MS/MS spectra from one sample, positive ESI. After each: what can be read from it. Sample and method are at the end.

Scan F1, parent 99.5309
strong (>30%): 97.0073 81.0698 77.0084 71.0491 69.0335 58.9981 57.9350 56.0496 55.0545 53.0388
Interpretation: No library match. No confident formula. It comes off at 365 s.

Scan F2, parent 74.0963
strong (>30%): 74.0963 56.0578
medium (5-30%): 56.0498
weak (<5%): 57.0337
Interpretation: The ion is C4H12N+. It comes off at 367 s.

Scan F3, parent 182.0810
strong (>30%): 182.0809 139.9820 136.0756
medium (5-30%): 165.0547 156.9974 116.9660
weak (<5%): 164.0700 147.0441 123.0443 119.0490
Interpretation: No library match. No confident formula. Losses from the precursor: NH3 to 165.0547, CH2O2 to 136.0756. By mass alone: 136.0756 C8H10NO+, 123.0443 C7H7O2+. It comes off at 368 s.

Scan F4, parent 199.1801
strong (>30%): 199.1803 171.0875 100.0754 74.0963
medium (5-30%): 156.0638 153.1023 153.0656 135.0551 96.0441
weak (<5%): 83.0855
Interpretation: C11H23N2O+; most likely C11H22N2O as [M+H]+. No structure assigned. Likely class: Organic carbonic acids and derivatives. This scan alone may not settle the call. Confidence 0.89. It comes off at 371 s.
Chance of each structure for C11H22N2O [M+H]+: 3-cyclohexyl-1,1-diethylurea, CCN(CC)C(=O)NC1CCCCC1 (0.18) | none of these (0.82)
Assigned peaks: 74.0963 C4H12N+ | 83.0855 C6H11+ | 96.0441 C5H6NO+ | 100.0754 C5H10NO+ (loss of C6H13N) | 199.1803 C11H23N2O+ precursor

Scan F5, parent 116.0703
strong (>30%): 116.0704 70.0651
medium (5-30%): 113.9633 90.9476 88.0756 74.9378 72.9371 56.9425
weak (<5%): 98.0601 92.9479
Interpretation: [M+H]+ of C5H9NO2, probably Proline, O=C(O)C1CCCN1. Confidence 0.82. It comes off at 372 s.
Chance of each structure for C5H9NO2 [M+H]+: Proline, O=C(O)C1CCCN1 (0.82) | none of these (0.18)
Assigned peaks: 70.0651 C4H8N+ pyrrolinium (proline/pyrrolidine immonium) | 88.0756 C4H10NO+ (loss of CO) | 116.0704 C5H10NO2+ precursor

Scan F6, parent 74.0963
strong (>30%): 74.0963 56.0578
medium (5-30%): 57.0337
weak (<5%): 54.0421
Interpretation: The ion is C4H12N+. It comes off at 373 s.

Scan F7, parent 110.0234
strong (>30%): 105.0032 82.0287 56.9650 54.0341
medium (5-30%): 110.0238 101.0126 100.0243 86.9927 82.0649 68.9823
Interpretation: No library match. No confident formula. Losses from the precursor: CO to 82.0287. By mass alone: 82.0287 C4H4NO+, 54.0341 C3H4N+. It comes off at 374 s.

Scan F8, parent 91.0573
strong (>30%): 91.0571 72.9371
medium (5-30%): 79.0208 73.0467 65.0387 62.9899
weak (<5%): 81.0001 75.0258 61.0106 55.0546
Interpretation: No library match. No confident formula. Losses from the precursor: H2O to 73.0467. It comes off at 375 s.

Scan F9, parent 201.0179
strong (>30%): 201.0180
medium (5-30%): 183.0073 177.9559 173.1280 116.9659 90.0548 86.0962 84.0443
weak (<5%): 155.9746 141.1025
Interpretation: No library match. No confident formula. Losses from the precursor: H2O to 183.0073. By mass alone: 84.0443 C4H6NO+. It comes off at 375 s.

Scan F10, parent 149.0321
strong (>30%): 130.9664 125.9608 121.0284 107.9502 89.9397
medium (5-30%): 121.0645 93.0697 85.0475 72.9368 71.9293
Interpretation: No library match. No confident formula. It comes off at 376 s.

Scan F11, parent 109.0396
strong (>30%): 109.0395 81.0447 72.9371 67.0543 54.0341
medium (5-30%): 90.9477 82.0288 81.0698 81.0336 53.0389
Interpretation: Ion formula probably C5H5N2O+. Confidence 0.89. It comes off at 376 s.
Assigned peaks: 53.0389 C4H5+ (loss of CN2O) | 54.0341 C3H4N+ (loss of C2HNO) | 81.0447 C4H5N2+ (loss of CO) | 82.0288 C4H4NO+ (loss of HCN) | 109.0395 C5H5N2O+ precursor

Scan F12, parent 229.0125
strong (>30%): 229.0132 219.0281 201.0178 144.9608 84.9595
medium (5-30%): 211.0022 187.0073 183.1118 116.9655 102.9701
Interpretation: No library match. No confident formula. Losses from the precursor: H2O to 211.0022, CO to 201.0178. It comes off at 377 s.

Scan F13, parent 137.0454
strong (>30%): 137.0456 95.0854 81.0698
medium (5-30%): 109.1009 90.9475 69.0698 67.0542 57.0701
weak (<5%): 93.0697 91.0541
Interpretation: C5H5N4O+; most likely C5H4N4O as [M+H]+. No structure assigned. Much of the strong signal is not assigned to this ion. It comes off at 378 s.

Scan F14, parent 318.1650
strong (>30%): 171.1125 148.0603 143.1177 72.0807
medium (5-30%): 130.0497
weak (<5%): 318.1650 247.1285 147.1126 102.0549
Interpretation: [M+H]+ of C13H23N3O6; a weak lead is Ala-Val-Glu, CC(N)C(=O)NC(C(=O)NC(CCC(=O)O)C(=O)O)C(C)C or something close to it. Confidence 0.52. It comes off at 378 s.
Chance of each structure for C13H23N3O6 [M+H]+: Ala-Val-Glu, CC(N)C(=O)NC(C(=O)NC(CCC(=O)O)C(=O)O)C(C)C (0.47) | none of these (0.53)
Assigned peaks: 72.0807 C4H10N+ | 130.0497 C5H8NO3+ | 143.1177 C7H15N2O+ | 148.0603 C5H10NO4+ | 171.1125 C8H15N2O2+ | 247.1285 C10H19N2O5+ (loss of C3H5NO) | 318.1650 C13H24N3O6+ precursor

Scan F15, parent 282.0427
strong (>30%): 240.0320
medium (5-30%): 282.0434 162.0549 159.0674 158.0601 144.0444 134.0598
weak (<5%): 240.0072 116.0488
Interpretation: C12H12NO5S+; most likely C12H11NO5S as [M+H]+. No structure assigned. Likely class: Naphthalenes. Confidence 0.84. It comes off at 379 s.
Assigned peaks: 134.0598 C8H8NO+ | 144.0444 C9H6NO+ | 158.0601 C10H8NO+ | 159.0674 C10H9NO+• | 162.0549 C9H8NO2+ | 240.0320 C10H10NO4S+ (loss of C2H2O) | 282.0434 C12H12NO5S+ precursor

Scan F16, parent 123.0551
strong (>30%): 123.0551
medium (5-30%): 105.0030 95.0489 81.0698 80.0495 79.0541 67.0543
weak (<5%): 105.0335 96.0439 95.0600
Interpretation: C6H7N2O+; most likely C6H6N2O as [M+H]+. No structure assigned. It comes off at 380 s.

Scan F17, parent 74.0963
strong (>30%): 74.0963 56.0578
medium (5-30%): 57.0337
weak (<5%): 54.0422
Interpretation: The ion is C4H12N+. It comes off at 380 s.

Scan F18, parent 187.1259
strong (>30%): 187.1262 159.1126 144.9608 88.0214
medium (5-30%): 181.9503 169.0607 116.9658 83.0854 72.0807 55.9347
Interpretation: The ion is C9H19N2S+. This scan alone may not settle the call. It comes off at 381 s.

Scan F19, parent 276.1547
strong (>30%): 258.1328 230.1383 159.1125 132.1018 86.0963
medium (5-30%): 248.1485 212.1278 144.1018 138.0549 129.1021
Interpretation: Ion formula probably C11H22N3O5+. It comes off at 381 s.

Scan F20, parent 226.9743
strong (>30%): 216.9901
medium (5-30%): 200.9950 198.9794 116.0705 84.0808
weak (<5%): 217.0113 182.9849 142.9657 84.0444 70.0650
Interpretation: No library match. No confident formula. Losses from the precursor: CO to 198.9794. It comes off at 382 s.

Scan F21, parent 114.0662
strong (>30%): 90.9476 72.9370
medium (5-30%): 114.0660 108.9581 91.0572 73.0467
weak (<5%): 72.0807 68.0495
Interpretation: Ion formula probably C4H8N3O+. The call may need more than this one scan. Much of the strong signal is not assigned to this ion. It comes off at 382 s.

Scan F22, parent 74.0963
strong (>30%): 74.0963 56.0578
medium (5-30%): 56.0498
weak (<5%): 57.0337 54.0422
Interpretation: The ion is C4H12N+. It comes off at 386 s.

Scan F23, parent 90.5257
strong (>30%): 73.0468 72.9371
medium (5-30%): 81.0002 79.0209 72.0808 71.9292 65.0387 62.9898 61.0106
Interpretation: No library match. No confident formula. It comes off at 390 s.

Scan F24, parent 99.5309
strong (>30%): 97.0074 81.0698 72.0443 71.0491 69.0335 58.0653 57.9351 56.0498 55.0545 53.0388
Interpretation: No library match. No confident formula. It comes off at 392 s.

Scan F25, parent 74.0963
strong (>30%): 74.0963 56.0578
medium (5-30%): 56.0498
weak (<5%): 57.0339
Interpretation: The ion is C4H12N+. It comes off at 393 s.

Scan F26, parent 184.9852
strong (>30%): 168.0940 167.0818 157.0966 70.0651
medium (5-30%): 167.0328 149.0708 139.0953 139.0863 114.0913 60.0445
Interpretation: Reads as inorganic or metal-containing ion. This scan alone may not settle the call. Confidence 0.78. It comes off at 396 s.

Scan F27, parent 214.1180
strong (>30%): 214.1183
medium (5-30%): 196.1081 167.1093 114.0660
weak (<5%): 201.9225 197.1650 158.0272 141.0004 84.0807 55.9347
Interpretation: Ion formula probably C9H16N3O3+. It comes off at 398 s.

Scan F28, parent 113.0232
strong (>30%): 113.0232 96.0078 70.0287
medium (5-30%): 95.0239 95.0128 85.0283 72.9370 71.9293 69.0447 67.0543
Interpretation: Ion formula probably C5H5O3+. It comes off at 398 s.

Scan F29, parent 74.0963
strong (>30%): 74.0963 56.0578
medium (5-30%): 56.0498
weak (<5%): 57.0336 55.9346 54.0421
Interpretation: The ion is C4H12N+. It comes off at 399 s.

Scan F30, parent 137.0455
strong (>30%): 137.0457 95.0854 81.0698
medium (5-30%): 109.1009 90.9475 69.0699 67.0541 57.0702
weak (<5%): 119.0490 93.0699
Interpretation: C5H5N4O+; most likely C5H4N4O as [M+H]+. No structure assigned. Much of the strong signal is not assigned to this ion. It comes off at 400 s.

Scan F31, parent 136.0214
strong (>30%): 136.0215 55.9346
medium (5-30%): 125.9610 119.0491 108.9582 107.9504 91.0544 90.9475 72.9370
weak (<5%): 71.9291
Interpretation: Reads as inorganic or metal-containing ion. Confidence 0.80. It comes off at 401 s.

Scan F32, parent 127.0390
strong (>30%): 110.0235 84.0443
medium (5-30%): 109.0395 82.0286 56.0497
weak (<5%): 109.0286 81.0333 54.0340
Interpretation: The ion is C6H7O3+. It comes off at 404 s.

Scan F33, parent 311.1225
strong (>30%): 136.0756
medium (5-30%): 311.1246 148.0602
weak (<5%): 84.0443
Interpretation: [M+H]+ of C14H18N2O6; a weak lead is tyrosylglutamic acid, NC(Cc1ccc(O)cc1)C(=O)NC(CCC(=O)O)C(=O)O or something close to it. Confidence 0.55. It comes off at 404 s.
Chance of each structure for C14H18N2O6 [M+H]+: tyrosylglutamic acid, NC(Cc1ccc(O)cc1)C(=O)NC(CCC(=O)O)C(=O)O (0.55) | none of these (0.45)
Assigned peaks: 136.0756 C8H10NO+ | 148.0602 C5H10NO4+ | 311.1246 C14H19N2O6+ precursor

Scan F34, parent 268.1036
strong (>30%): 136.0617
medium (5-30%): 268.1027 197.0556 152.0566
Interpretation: [M+H]+ of C10H13N5O4, probably Adenosine, Nc1ncnc2c1ncn2C1OC(CO)C(O)C1O. Likely class: Purine nucleosides. Confidence 0.72. It comes off at 404 s.
Chance of each structure for C10H13N5O4 [M+H]+: Adenosine, Nc1ncnc2c1ncn2C1OC(CO)C(O)C1O (0.72) | none of these (0.28)
Assigned peaks: 136.0617 C5H6N5+ protonated adenine | 152.0566 C5H6N5O+ | 197.0556 C8H9N2O4+ (loss of C2H5N3) | 268.1027 C10H14N5O4+ precursor

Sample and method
Sample origin: Homo sapiens
Preparation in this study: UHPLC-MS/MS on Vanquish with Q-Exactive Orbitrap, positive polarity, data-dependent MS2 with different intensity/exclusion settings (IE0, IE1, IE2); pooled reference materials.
Method: LC-MS/MS positive, data-dependent MS2 setting IE2
Treatment: omnivore diet
Extract: wet
Material: stool
Title: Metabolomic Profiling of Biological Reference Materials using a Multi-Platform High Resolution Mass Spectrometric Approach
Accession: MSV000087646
